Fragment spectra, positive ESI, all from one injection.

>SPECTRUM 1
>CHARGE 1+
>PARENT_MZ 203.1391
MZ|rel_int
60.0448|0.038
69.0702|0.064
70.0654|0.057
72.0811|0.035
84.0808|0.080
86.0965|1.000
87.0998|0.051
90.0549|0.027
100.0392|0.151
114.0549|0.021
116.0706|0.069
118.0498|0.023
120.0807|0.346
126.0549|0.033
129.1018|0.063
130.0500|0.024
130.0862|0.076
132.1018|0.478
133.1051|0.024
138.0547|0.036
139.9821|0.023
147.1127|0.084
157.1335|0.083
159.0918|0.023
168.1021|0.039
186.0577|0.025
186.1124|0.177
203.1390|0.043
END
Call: Ion C9H19N2O3+, likely [M+H]+ of C9H18N2O3; structure open. Class: Carboxylic acids and derivatives. Confidence 0.75. Elutes at 0.7 min.
Fragment ions: m/z 69.0702 C5H9+ loss of C4H10N2O3; m/z 70.0654 C4H8N+ loss of C5H11NO3; m/z 84.0808 C5H10N+ loss of C4H9NO3; m/z 86.0965 C5H12N+ loss of C4H7NO3; m/z 100.0392 C4H6NO2+ loss of C5H13NO; m/z 116.0706 C5H10NO2+ loss of C4H9NO; m/z 129.1018 C6H13N2O+ loss of C3H6O2; m/z 130.0862 C6H12NO2+ loss of C3H7NO; m/z 132.1018 C6H14NO2+ loss of C3H5NO; m/z 147.1127 C6H15N2O2+ loss of C3H4O; m/z 157.1335 C8H17N2O+ loss of CH2O2; m/z 186.1124 C9H16NO3+ loss of NH3; m/z 203.1390 precursor
Candidates for C9H18N2O3 [M+H]+, with the chance of each: 2-(3-aminopropanoylamino)-3-methylpentanoic acid, CCC(C)C(NC(=O)CCN)C(=O)O: 0.10; other: 0.90

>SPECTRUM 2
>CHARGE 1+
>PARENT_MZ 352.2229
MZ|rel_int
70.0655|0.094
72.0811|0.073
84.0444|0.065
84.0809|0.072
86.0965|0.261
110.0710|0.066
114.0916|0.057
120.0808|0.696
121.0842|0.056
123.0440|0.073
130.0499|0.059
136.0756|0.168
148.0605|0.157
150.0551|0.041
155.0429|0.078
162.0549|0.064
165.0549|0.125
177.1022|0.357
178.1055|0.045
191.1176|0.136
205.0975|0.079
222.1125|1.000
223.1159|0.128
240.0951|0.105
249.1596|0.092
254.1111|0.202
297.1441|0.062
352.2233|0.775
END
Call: Ion C18H30N3O4+, likely [M+H]+ of C18H29N3O4; structure open. Class: Phenols. Confidence 0.90. Elutes at 0.9 min.
Fragment ions: m/z 70.0655 C4H8N+; m/z 72.0811 C4H10N+; m/z 84.0444 C4H6NO+; m/z 84.0809 C5H10N+; m/z 86.0965 C5H12N+; m/z 110.0710 C5H8N3+; m/z 114.0916 C6H12NO+; m/z 123.0440 C7H7O2+; m/z 130.0499 C5H8NO3+; m/z 136.0756 C8H10NO+; m/z 148.0605 C5H10NO4+; m/z 150.0551 C8H8NO2+; m/z 162.0549 C9H8NO2+ loss of C9H22N2O2; m/z 165.0549 C9H9O3+ loss of C9H21N3O; m/z 177.1022 C10H13N2O+ loss of C8H17NO3; m/z 191.1176 C11H15N2O+ loss of C7H15NO3; m/z 205.0975 C11H13N2O2+ loss of C7H17NO2; m/z 222.1125 C12H16NO3+ loss of C6H14N2O; m/z 249.1596 C14H21N2O2+ loss of C4H9NO2; m/z 352.2233 precursor
Candidates for C18H29N3O4 [M+H]+, with the chance of each: CC(=O)NCCCCNCCCNC(=O)CCc1ccc(O)c(O)c1 (in silico): 0.15; CC(=O)NCCCNCCCCNC(=O)CCc1ccc(O)c(O)c1 (in silico): 0.06; other: 0.79

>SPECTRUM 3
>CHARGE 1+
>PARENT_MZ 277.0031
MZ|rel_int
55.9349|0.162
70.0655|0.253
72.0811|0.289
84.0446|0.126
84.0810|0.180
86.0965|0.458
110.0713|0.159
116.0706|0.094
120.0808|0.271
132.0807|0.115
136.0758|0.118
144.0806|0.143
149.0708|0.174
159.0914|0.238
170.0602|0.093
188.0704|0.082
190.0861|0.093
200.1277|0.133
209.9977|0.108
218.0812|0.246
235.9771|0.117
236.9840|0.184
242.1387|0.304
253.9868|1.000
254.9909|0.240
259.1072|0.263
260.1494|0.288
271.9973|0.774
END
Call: Small ions: 72.0811 C4H10N+, 70.0655 C4H8N+. Formula: undetermined. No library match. Elutes at 1.3 min.

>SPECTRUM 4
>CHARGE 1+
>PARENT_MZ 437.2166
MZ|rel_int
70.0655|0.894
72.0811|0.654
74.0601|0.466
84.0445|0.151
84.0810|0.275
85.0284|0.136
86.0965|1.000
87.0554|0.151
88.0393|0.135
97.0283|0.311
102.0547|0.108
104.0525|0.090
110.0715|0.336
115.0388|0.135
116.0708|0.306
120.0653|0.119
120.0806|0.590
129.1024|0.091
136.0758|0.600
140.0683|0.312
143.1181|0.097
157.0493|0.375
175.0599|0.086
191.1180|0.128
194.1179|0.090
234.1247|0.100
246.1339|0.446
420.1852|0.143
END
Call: Small ions: 143.1181 C7H15N2O+, 136.0758 C8H10NO+, 129.1024 C6H13N2O+, 116.0708 C5H10NO2+, 115.0388 C5H7O3+, 102.0547 C4H8NO2+, 88.0393 C3H6NO2+, 87.0554 C3H7N2O+, 86.0965 C5H12N+, 85.0284 C4H5O2+, 84.0810 C5H10N+, 84.0445 C4H6NO+, 74.0601 C3H8NO+, 72.0811 C4H10N+, 70.0655 C4H8N+. Formula: undetermined. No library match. Elutes at 1.3 min.

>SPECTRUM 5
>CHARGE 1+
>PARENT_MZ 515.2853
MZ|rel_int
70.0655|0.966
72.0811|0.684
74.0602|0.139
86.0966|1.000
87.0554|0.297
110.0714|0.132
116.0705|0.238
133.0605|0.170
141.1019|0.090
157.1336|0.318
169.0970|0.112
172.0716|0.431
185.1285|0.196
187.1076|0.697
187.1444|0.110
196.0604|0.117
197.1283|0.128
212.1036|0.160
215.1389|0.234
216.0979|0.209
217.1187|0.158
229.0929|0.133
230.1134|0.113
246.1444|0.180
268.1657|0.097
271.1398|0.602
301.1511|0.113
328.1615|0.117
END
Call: Best ion formula, uncertain: C27H39N4O6+. Confidence 0.53. Elutes at 1.4 min.
Fragment ions: m/z 70.0655 C4H8N+; m/z 72.0811 C4H10N+; m/z 74.0602 C3H8NO+; m/z 86.0966 C5H12N+; m/z 87.0554 C3H7N2O+; m/z 110.0714 C5H8N3+; m/z 116.0705 C5H10NO2+; m/z 133.0605 C4H9N2O3+; m/z 141.1019 C7H13N2O+; m/z 157.1336 C8H17N2O+; m/z 169.0970 C8H13N2O2+; m/z 172.0716 C6H10N3O3+; m/z 185.1285 C9H17N2O2+; m/z 187.1076 C8H15N2O3+; m/z 187.1444 C9H19N2O2+; m/z 196.0604 C9H10NO4+; m/z 197.1283 C10H17N2O2+; m/z 212.1036 C9H14N3O3+; m/z 215.1389 C10H19N2O3+; m/z 216.0979 C8H14N3O4+; m/z 217.1187 C9H17N2O4+; m/z 229.0929 C8H13N4O4+; m/z 230.1134 C9H16N3O4+; m/z 246.1444 C10H20N3O4+; m/z 268.1657 C13H22N3O3+; m/z 271.1398 C11H19N4O4+; m/z 301.1511 C12H21N4O5+; m/z 328.1615 C15H24N2O6+•

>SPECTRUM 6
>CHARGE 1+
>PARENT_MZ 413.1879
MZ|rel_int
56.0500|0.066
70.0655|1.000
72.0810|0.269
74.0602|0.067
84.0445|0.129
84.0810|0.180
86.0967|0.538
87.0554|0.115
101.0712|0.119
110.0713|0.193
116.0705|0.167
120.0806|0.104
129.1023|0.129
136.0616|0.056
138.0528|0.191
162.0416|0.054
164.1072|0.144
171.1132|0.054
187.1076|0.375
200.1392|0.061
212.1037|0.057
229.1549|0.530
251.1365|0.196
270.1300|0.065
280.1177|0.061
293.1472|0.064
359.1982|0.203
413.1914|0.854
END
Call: Best ion formula, uncertain: C17H30N2NaO8+. Another ion of the same compound would help confirm this. Confidence 0.55. Elutes at 1.4 min.
Fragment ions: m/z 56.0500 C3H6N+; m/z 70.0655 C4H8N+; m/z 72.0810 C4H10N+; m/z 74.0602 C3H8NO+; m/z 84.0445 C4H6NO+; m/z 84.0810 C5H10N+; m/z 86.0967 C5H12N+; m/z 87.0554 C3H7N2O+; m/z 101.0712 C4H9N2O+; m/z 116.0705 C5H10NO2+; m/z 129.1023 C6H13N2O+; m/z 138.0528 C5H9NNaO2+; m/z 164.1072 C10H14NO+; m/z 171.1132 C8H15N2O2+; m/z 187.1076 C8H15N2O3+; m/z 229.1549 C11H21N2O3+ loss of C6H9NaO5; m/z 251.1365 C11H20N2NaO3+ loss of C6H10O5; m/z 270.1300 C11H21NNaO5+ loss of C6H9NO3; m/z 280.1177 C14H18NO5+ loss of C3H12NNaO3; m/z 293.1472 C13H22N2NaO4+ loss of C4H8O4; m/z 413.1914 precursor

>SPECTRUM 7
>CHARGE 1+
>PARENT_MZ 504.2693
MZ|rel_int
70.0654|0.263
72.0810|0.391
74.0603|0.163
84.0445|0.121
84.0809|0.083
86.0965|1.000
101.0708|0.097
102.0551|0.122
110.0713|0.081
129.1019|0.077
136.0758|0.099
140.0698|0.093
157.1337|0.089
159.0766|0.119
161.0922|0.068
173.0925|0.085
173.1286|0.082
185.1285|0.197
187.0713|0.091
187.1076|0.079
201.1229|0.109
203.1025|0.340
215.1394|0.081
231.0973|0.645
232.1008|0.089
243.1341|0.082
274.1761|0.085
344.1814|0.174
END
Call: Small ions: 161.0922 C6H13N2O3+, 157.1337 C8H17N2O+, 136.0758 C8H10NO+, 102.0551 C4H8NO2+, 101.0708 C4H9N2O+, 86.0965 C5H12N+, 84.0809 C5H10N+, 84.0445 C4H6NO+, 74.0603 C3H8NO+, 72.0810 C4H10N+, 70.0654 C4H8N+. Ranked ion formulas (unconfirmed): C26H38N3O7+ (100% of fragment height). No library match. Elutes at 1.5 min.

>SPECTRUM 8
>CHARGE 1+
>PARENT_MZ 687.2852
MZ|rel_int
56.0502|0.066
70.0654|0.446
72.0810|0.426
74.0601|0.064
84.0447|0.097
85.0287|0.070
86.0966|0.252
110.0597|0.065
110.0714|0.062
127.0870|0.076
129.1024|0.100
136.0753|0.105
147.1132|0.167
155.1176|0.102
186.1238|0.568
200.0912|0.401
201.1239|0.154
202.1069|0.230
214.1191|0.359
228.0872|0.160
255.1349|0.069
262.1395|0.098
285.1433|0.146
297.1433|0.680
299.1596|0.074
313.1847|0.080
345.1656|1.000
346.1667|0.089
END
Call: Small ions: 129.1024 C6H13N2O+, 127.0870 C6H11N2O+, 86.0966 C5H12N+, 85.0287 C4H5O2+, 84.0447 C4H6NO+, 74.0601 C3H8NO+, 72.0810 C4H10N+, 70.0654 C4H8N+, 56.0502 C3H6N+. Formula: undetermined. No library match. Elutes at 1.5 min.

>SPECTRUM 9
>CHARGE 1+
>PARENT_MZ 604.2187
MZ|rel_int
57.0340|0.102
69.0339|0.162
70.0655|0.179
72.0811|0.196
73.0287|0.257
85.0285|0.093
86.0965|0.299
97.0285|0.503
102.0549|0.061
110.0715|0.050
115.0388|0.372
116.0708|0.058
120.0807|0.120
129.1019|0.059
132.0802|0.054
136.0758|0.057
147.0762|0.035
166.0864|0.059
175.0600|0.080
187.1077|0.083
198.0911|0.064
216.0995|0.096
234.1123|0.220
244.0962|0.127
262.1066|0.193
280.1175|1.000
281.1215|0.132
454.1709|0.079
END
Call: Small ions: 136.0758 C8H10NO+, 132.0802 C9H10N+, 116.0708 C5H10NO2+, 115.0388 C5H7O3+, 102.0549 C4H8NO2+, 97.0285 C5H5O2+, 86.0965 C5H12N+, 85.0285 C4H5O2+, 73.0287 C3H5O2+, 72.0811 C4H10N+, 70.0655 C4H8N+, 69.0339 C4H5O+, 57.0340 C3H5O+. Ranked ion formulas (unconfirmed): C33H34NO10+ (97% of fragment height). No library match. Elutes at 1.5 min.

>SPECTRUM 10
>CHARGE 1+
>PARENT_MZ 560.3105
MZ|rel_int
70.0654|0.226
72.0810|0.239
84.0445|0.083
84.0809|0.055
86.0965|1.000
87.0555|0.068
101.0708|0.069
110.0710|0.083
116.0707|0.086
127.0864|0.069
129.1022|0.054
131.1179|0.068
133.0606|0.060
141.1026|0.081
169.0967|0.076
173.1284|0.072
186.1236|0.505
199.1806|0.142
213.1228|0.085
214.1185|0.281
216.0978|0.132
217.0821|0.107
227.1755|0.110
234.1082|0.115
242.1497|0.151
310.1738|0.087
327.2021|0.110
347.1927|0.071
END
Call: Small ions: 141.1026 C7H13N2O+, 116.0707 C5H10NO2+, 110.0710 C5H8N3+, 101.0708 C4H9N2O+, 87.0555 C3H7N2O+, 86.0965 C5H12N+, 84.0809 C5H10N+, 84.0445 C4H6NO+, 72.0810 C4H10N+, 70.0654 C4H8N+. Formula: undetermined. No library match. Elutes at 1.5 min.

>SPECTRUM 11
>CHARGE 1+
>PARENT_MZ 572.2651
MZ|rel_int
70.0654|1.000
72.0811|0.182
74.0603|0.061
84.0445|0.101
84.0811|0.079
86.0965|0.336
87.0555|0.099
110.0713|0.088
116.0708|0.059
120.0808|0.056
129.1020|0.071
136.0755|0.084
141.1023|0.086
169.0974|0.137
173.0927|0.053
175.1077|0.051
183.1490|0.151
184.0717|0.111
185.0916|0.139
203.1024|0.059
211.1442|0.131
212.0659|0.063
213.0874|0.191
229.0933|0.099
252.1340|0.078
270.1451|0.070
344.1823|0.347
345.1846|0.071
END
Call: Small ions: 116.0708 C5H10NO2+, 87.0555 C3H7N2O+, 86.0965 C5H12N+, 84.0811 C5H10N+, 84.0445 C4H6NO+, 74.0603 C3H8NO+, 72.0811 C4H10N+, 70.0654 C4H8N+. Ranked ion formulas (unconfirmed): C22H42N3O14+ (97% of fragment height). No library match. Elutes at 1.6 min.

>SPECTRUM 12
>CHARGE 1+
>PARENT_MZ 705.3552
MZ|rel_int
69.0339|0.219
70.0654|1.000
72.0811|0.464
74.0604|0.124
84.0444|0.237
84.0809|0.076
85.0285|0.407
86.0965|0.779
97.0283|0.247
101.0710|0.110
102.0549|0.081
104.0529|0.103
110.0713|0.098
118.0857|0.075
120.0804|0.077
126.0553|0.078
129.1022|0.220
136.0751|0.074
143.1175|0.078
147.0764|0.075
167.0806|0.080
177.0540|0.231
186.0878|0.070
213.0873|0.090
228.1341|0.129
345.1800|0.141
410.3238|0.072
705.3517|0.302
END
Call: Small ions: 147.0764 C5H11N2O3+, 126.0553 C6H8NO2+, 118.0857 C5H12NO2+, 102.0549 C4H8NO2+, 101.0710 C4H9N2O+, 86.0965 C5H12N+, 85.0285 C4H5O2+, 84.0809 C5H10N+, 84.0444 C4H6NO+, 74.0604 C3H8NO+, 72.0811 C4H10N+, 70.0654 C4H8N+, 69.0339 C4H5O+. Formula: undetermined. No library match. Elutes at 1.7 min.

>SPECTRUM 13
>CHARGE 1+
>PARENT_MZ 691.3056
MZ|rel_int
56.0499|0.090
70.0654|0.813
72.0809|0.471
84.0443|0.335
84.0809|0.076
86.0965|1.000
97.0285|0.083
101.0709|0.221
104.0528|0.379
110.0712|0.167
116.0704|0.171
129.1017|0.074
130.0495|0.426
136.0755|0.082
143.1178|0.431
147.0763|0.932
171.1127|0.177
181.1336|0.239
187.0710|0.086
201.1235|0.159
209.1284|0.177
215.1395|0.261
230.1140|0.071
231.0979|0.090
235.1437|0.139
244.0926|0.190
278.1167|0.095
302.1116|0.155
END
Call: Small ions: 147.0763 C5H11N2O3+, 130.0495 C5H8NO3+, 116.0704 C5H10NO2+, 101.0709 C4H9N2O+, 97.0285 C5H5O2+, 86.0965 C5H12N+, 84.0809 C5H10N+, 84.0443 C4H6NO+, 72.0809 C4H10N+, 70.0654 C4H8N+, 56.0499 C3H6N+. Formula: undetermined. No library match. Elutes at 1.9 min.

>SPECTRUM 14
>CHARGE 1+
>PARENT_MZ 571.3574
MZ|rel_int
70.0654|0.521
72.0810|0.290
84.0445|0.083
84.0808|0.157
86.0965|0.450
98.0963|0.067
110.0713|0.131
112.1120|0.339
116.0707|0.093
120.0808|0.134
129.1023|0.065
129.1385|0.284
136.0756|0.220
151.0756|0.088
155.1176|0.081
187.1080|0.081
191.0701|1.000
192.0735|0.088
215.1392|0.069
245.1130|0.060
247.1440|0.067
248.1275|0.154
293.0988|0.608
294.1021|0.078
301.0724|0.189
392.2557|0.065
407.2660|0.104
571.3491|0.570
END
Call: Small ions: 129.1385 C7H17N2+, 116.0707 C5H10NO2+, 112.1120 C7H14N+, 98.0963 C6H12N+, 86.0965 C5H12N+, 84.0808 C5H10N+, 84.0445 C4H6NO+, 72.0810 C4H10N+, 70.0654 C4H8N+. Formula: undetermined. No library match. Elutes at 2.1 min.

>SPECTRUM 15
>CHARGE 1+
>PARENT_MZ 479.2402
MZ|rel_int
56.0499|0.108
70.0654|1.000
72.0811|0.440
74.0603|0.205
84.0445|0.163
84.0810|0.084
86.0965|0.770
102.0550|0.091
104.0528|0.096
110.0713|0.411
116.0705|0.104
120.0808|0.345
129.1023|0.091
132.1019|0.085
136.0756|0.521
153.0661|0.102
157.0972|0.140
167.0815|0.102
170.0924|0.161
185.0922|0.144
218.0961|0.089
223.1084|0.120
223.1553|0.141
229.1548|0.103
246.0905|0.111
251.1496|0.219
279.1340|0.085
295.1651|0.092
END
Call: Small ions: 129.1023 C6H13N2O+, 116.0705 C5H10NO2+, 102.0550 C4H8NO2+, 86.0965 C5H12N+, 84.0810 C5H10N+, 84.0445 C4H6NO+, 74.0603 C3H8NO+, 72.0811 C4H10N+, 70.0654 C4H8N+, 56.0499 C3H6N+. Formula: undetermined. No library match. Elutes at 2.1 min.

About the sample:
Sample origin: Mus musculus
Acquired on: Q Exactive
Study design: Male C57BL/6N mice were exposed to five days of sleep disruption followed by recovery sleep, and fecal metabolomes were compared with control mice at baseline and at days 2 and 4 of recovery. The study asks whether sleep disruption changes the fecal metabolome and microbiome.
Method: C18 UHPLC, Q Exactive, positive mode
Material: feces
Strain: C57BL/6N
Study: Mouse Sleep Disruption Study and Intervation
Tags: Sleep Disruption
